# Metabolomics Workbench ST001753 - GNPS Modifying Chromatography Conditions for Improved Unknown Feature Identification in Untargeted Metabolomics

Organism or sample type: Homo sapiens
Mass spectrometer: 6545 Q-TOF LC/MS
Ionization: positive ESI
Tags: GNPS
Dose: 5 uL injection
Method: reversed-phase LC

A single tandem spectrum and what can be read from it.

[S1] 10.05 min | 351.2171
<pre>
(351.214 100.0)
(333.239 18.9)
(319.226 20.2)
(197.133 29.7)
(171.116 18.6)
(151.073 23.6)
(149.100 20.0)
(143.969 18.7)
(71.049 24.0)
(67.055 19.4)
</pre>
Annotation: Likely formula C20H30O5 ([M+H]+, ion C20H31O5+).
